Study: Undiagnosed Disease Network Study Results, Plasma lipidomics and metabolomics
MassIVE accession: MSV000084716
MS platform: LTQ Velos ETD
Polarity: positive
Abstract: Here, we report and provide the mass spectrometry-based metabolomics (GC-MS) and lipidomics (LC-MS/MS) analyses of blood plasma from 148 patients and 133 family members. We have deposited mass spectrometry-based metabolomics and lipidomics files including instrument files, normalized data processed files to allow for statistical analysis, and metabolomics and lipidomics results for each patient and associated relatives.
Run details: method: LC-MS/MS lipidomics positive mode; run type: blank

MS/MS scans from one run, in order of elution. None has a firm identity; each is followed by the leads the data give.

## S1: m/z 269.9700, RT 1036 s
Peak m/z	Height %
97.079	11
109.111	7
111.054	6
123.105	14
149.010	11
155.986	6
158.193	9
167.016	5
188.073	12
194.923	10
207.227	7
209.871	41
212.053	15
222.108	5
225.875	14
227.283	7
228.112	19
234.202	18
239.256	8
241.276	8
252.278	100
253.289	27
Reads as inorganic or metal-containing ion. This scan alone may not settle the call.

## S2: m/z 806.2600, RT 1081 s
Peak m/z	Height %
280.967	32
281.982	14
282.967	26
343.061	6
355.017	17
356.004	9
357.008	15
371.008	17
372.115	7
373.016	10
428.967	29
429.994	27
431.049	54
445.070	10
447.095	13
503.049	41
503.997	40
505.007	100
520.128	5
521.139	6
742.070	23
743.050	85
Reads as siloxane background ion. This scan alone may not settle the call.

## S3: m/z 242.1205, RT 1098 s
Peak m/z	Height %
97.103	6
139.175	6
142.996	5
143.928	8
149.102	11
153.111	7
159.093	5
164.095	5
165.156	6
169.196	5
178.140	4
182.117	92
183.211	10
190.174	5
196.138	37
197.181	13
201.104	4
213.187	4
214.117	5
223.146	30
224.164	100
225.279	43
Ion formula probably C12H20NO2S+. This scan alone may not settle the call. Some main peaks are unassigned, so the spectrum may be mixed.

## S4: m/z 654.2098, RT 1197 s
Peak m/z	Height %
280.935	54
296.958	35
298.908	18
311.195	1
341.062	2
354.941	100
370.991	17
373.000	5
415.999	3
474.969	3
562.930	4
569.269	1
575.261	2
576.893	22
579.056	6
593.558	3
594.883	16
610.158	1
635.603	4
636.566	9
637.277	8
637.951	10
Reads as siloxane background ion. This scan alone may not settle the call.

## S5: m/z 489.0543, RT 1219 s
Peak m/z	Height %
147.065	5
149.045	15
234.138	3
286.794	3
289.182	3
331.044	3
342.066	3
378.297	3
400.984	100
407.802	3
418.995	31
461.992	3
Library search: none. Tentative formulas, best first: C20H19NaO11P+, score 0.20.

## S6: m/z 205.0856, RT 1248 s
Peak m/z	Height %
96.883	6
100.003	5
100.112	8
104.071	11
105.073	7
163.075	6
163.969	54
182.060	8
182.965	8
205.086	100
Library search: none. Formula: undetermined. Neutral losses: C2H2O to 163.075. Small ions: 100.112 C6H14N+.

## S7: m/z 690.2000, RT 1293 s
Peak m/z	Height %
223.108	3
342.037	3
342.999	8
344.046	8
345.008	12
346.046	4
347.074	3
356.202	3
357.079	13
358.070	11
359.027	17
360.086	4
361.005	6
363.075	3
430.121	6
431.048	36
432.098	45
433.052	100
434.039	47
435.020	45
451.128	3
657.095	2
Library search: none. Tentative formulas, best first: C25H41NO19P+, score 0.20.

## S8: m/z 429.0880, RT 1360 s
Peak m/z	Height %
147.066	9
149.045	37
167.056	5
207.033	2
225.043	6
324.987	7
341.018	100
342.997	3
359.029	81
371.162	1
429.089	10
Reads as siloxane background ion.

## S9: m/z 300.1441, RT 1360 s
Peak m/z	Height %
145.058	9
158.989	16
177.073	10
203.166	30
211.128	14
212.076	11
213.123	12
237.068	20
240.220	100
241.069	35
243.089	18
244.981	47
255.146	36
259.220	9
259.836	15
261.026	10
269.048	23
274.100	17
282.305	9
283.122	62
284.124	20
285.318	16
Ion formula probably C14H22NO6+. This scan alone may not settle the call. Some main peaks are unassigned, so the spectrum may be mixed.

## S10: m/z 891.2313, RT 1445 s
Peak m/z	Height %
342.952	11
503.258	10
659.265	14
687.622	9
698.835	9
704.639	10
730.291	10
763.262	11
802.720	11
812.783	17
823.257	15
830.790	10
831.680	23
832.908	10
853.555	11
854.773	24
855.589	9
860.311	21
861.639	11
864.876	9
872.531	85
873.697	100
Ion formula probably C42H44NaO20+.

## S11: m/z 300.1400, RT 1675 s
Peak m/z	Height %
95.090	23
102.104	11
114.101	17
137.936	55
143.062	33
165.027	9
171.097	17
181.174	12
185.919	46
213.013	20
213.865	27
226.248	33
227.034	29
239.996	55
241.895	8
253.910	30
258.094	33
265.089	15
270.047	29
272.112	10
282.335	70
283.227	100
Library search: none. Formula: undetermined. Neutral losses: C3H6 to 258.094, C5H7NO3 to 171.097. Small ions: 114.101 C5H12N3+.

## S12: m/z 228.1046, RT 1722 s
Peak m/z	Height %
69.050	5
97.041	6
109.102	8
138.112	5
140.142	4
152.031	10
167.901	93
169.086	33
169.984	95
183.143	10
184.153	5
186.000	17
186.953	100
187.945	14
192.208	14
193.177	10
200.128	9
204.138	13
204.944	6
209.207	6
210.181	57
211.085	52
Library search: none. Formula: undetermined. Small ions: 109.102 C8H13+.

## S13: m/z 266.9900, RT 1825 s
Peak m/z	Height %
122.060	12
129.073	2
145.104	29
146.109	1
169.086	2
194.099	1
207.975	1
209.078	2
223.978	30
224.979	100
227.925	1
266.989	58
Reads as inorganic or metal-containing ion.

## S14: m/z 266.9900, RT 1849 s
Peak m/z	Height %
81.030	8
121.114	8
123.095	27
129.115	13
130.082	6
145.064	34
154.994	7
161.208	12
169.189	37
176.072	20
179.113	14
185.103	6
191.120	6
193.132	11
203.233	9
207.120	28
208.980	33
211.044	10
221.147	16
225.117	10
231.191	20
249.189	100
Reads as inorganic or metal-containing ion. This scan alone may not settle the call.

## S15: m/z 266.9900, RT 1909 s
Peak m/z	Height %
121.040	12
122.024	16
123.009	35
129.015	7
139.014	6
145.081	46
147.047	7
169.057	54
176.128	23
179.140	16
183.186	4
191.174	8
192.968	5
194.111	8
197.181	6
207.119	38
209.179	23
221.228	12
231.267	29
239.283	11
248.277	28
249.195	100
Reads as inorganic or metal-containing ion. This scan alone may not settle the call.

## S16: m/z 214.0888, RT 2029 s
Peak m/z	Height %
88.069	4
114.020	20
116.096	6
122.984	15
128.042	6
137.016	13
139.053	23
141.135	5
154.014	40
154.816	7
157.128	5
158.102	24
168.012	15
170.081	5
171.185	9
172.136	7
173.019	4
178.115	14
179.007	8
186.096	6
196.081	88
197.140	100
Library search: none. Formula: undetermined.

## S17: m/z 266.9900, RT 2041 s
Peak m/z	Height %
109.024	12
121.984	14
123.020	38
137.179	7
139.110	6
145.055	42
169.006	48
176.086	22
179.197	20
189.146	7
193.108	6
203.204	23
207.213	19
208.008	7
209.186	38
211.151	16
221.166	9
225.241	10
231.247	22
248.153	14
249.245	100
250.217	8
Reads as inorganic or metal-containing ion. This scan alone may not settle the call.
